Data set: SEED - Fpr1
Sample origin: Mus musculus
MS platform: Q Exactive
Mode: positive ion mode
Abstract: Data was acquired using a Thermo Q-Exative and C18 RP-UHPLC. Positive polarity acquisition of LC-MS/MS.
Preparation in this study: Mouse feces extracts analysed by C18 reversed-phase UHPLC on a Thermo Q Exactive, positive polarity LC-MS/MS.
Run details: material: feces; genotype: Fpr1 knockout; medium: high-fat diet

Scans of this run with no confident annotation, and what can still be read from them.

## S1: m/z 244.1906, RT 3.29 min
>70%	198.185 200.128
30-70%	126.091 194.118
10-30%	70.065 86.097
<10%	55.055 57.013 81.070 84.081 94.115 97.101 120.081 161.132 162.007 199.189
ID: C13H26NO3+; most likely C13H25NO3 as [M+H]+. No structure assigned. Likely class: Carboxylic acids and derivatives.
Peak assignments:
m/z 55.055 C4H7+ (C9H19NO3 lost)
m/z 70.065 C4H8N+ (C9H18O3 lost)
m/z 81.070 C6H9+ (C7H17NO3 lost)
m/z 84.081 C5H10N+ (C8H16O3 lost)
m/z 86.097 C5H12N+ (C8H14O3 lost)
m/z 97.101 C7H13+ (C6H13NO3 lost)
m/z 120.081 C8H10N+ (C5H16O3 lost)
m/z 126.091 C7H12NO+ (C6H14O2 lost)
m/z 161.132 C12H17+ (CH9NO3 lost)
m/z 198.185 C12H24NO+ (CH2O2 lost)
m/z 200.128 C10H18NO3+ (C3H8 lost)

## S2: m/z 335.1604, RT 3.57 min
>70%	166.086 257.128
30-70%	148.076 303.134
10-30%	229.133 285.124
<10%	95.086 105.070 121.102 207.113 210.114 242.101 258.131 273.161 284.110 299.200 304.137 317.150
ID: Best ion formula, uncertain: C17H23N2O5+. This ion alone may not settle the call.
Peak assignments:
m/z 148.076 C9H10NO+ (C8H13NO4 lost)
m/z 166.086 C9H12NO2+ (C8H11NO3 lost)
m/z 207.113 C11H15N2O2+ (C6H8O3 lost)
m/z 229.133 C14H17N2O+ (C3H6O4 lost)
m/z 257.128 C15H17N2O2+ (C2H6O3 lost)
m/z 285.124 C16H17N2O3+ (CH6O2 lost)
m/z 303.134 C16H19N2O4+ (CH4O lost)
m/z 317.150 C17H21N2O4+ (H2O lost)

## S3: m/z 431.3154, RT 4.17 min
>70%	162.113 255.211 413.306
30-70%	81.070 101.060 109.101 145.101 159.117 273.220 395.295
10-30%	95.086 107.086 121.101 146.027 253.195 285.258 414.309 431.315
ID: Composition C27H43O4+; not identified further. Likely class: Steroids and steroid derivatives.
Peak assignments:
m/z 81.070 C6H9+
m/z 95.086 C7H11+
m/z 101.060 C5H9O2+
m/z 107.086 C8H11+
m/z 109.101 C8H13+
m/z 121.101 C9H13+
m/z 145.101 C11H13+
m/z 159.117 C12H15+
m/z 253.195 C19H25+ (C8H18O4 lost)
m/z 255.211 C19H27+ (C8H16O4 lost)
m/z 273.220 C19H29O+ (C8H14O3 lost)
m/z 285.258 C21H33+ (C6H10O4 lost)
m/z 395.295 C27H39O2+ (2 H2O lost)
m/z 413.306 C27H41O3+ (H2O lost)
m/z 431.315 C27H43O4+ precursor

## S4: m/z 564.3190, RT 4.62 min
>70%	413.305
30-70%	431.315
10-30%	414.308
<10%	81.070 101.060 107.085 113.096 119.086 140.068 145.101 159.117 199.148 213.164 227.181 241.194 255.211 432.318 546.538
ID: C27H50NO9S+; most likely C27H46O9S as [M+NH4]+. No structure assigned.

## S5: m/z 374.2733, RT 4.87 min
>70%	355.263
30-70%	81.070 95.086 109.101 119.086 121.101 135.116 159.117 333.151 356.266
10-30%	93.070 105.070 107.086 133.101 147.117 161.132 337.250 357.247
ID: Neutral losses: NH3 to 357.247. Low-mass fragments fit 161.132 C12H17+, 159.117 C12H15+, 147.117 C11H15+, 135.116 C10H15+, 133.101 C10H13+, 121.101 C9H13+, 119.086 C9H11+, 109.101 C8H13+, 107.086 C8H11+, 105.070 C8H9+, 95.086 C7H11+, 93.070 C7H9+, 81.070 C6H9+. No confident formula. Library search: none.

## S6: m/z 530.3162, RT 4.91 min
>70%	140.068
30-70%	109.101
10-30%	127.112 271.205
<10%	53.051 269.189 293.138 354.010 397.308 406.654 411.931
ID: Low-mass fragments fit 127.112 C8H15O+, 109.101 C8H13+. No confident formula. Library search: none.

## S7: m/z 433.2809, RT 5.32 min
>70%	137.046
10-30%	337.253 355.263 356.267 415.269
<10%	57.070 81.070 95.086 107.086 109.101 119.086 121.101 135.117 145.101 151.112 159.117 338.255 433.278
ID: C23H37N4O4+; most likely C23H36N4O4 as [M+H]+. No structure assigned.
Peak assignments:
m/z 81.070 C6H9+
m/z 119.086 C9H11+
m/z 137.046 C5H5N4O+
m/z 159.117 C12H15+
m/z 415.269 C23H35N4O3+ (H2O lost)
m/z 433.278 C23H37N4O4+ precursor

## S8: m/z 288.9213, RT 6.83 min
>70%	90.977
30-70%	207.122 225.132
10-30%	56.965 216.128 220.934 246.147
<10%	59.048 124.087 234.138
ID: Likely inorganic or metal-containing ion. A better scan would help confirm this.
